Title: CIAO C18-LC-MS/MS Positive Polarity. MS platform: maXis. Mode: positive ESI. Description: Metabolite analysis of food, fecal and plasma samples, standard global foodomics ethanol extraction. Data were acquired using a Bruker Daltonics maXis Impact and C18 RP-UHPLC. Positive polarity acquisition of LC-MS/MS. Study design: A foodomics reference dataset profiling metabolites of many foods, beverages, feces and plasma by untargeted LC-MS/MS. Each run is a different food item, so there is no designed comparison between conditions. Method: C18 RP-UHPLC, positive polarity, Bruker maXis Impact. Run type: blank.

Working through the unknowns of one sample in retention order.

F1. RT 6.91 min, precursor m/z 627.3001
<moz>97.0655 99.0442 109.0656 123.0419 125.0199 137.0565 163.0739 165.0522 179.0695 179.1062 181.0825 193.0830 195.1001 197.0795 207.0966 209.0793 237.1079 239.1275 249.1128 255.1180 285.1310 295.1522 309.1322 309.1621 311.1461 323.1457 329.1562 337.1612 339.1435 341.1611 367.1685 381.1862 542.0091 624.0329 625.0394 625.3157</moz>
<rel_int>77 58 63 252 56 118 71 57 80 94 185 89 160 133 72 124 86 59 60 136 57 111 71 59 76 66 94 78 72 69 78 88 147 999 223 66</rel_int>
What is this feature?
Low-mass fragments fit 109.0656 C7H9O+, 97.0655 C6H9O+.

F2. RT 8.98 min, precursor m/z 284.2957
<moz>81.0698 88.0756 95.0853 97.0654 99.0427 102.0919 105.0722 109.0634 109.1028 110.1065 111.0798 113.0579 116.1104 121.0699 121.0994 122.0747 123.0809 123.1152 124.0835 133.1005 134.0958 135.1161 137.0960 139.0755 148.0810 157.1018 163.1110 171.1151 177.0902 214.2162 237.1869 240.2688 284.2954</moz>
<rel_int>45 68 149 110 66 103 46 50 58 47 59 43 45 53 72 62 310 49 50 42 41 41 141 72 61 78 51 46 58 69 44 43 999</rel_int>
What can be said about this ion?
Ion formula probably C18H38NO+.

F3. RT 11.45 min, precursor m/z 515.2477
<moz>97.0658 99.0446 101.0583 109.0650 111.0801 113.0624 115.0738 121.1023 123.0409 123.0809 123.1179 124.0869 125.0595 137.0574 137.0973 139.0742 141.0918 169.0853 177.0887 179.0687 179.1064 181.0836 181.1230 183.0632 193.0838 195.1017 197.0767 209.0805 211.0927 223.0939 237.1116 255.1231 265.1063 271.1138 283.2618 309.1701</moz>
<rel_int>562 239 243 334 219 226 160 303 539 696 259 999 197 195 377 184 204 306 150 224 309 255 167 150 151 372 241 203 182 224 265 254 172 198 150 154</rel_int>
<assignment>"C6H9O+" "C5H7O2+" "" "C7H9O+" "C7H11O+" "" "" "" "" "" "C9H15+" "" "C7H9O2+" "" "" "" "C8H13O2+" "C9H13O3+" "" "" "" "" "C11H17O2+" "" "" "" "" "" "" "" "" "" "" "" "" ""</assignment>
Best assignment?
Ion formula probably C21H35N6O9+. The call may need more than this one scan. Estimated probability 0.60.

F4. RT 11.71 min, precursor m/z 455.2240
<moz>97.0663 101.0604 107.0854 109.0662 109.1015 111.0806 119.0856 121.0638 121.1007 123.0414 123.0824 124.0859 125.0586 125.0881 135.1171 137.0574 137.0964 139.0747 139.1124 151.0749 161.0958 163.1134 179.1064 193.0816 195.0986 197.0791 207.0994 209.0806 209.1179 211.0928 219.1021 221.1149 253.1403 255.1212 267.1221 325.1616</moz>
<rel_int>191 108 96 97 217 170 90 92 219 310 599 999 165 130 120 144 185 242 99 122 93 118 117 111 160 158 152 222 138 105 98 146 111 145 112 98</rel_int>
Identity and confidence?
Low-mass fragments fit 139.1124 C9H15O+, 135.1171 C10H15+, 119.0856 C9H11+, 109.1015 C8H13+, 107.0854 C8H11+, 101.0604 C5H9O2+.

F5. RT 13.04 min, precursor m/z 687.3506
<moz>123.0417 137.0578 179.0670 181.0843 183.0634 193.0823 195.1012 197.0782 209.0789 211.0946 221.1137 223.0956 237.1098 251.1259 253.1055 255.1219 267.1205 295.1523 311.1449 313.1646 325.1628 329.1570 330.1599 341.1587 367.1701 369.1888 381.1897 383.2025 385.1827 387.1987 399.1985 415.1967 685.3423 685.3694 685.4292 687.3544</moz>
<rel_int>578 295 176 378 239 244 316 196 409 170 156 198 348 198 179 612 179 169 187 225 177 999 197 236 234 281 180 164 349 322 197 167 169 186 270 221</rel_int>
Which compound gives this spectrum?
Candidate ion formulas, none certain: C39H52NaO9+, score 0.10.

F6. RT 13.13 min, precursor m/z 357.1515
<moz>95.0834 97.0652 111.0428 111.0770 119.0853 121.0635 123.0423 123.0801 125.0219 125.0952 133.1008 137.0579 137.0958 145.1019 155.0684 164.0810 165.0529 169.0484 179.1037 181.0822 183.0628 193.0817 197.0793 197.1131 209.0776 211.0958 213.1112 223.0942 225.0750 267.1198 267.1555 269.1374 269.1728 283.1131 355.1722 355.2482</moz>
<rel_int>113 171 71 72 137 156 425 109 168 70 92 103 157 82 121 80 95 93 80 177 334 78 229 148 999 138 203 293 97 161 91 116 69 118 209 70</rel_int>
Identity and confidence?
Low-mass fragments fit 145.1019 C11H13+, 133.1008 C10H13+, 119.0853 C9H11+, 97.0652 C6H9O+. Candidate ion formulas, none certain: C15H26NaO8+, score 0.25.
